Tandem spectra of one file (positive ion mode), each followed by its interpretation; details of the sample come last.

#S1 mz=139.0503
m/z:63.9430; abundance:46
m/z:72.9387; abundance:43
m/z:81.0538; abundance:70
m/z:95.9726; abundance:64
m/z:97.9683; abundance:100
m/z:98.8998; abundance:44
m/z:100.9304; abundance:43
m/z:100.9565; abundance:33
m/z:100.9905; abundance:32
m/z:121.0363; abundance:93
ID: Ion C6H7N2O2+, likely [M+H]+ of C6H6N2O2; structure open. Some main peaks are unassigned, so the spectrum may be mixed. Elutes at 8.9 min.

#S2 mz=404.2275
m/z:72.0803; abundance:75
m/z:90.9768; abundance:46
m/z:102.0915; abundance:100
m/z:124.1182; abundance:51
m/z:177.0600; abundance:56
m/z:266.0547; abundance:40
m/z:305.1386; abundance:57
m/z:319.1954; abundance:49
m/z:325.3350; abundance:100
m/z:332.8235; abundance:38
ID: Fragments with one fitting formula: 102.0915 C5H12NO+, 72.0803 C4H10N+. Elutes at 8.9 min.

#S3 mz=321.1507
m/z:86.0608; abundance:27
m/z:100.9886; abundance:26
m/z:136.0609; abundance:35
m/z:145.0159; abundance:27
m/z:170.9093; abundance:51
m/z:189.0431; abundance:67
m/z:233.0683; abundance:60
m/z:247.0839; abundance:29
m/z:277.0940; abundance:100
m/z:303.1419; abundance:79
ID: Fragments with one fitting formula: 86.0608 C4H8NO+. Elutes at 9.0 min.

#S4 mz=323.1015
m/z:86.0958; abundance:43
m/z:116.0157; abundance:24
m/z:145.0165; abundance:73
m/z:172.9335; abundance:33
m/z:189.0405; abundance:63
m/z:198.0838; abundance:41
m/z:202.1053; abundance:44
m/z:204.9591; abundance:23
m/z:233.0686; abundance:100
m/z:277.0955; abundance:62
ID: Neutral losses: CH2O2 to 277.0955. Fragments with one fitting formula: 86.0958 C5H12N+. Elutes at 9.0 min.

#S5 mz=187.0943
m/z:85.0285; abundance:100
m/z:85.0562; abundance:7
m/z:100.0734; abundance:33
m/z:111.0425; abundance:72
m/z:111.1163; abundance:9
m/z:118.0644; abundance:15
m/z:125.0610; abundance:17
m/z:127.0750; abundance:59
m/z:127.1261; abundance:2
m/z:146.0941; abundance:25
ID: Fragments with one fitting formula: 118.0644 C8H8N+, 111.1163 C8H15+. Elutes at 9.0 min.

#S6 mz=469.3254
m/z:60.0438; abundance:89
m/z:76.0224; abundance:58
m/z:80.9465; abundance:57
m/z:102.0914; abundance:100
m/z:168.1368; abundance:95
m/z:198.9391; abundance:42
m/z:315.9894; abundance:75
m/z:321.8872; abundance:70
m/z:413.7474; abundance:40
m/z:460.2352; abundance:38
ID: Fragments with one fitting formula: 102.0914 C5H12NO+, 60.0438 C2H6NO+. Elutes at 9.1 min.

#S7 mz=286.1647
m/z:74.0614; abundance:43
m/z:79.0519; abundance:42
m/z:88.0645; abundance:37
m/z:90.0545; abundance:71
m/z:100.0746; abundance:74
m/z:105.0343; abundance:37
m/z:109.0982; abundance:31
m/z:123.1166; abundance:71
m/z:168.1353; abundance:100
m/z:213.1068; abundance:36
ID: Fragments with one fitting formula: 123.1166 C9H15+, 90.0545 C3H8NO2+. Elutes at 9.2 min.

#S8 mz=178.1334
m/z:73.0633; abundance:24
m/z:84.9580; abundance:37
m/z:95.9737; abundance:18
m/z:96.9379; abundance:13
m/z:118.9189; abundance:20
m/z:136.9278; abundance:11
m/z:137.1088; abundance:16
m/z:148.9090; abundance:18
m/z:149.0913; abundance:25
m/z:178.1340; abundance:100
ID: Unassigned. Elutes at 9.3 min.

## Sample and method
Organism or sample type: Homo sapiens
Mass spectrometer: 6540 Q-TOF LC/MS
Study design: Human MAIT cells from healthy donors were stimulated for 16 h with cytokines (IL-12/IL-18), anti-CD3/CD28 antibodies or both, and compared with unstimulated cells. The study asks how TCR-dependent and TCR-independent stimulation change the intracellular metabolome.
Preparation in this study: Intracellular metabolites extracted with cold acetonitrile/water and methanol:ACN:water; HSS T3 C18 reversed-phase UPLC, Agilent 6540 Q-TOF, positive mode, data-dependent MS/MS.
Sample metadata: time: 16 h; material: MAIT cells (CD161+ TCR Va7.2+), intracellular extract; treatment: unstimulated control
Project: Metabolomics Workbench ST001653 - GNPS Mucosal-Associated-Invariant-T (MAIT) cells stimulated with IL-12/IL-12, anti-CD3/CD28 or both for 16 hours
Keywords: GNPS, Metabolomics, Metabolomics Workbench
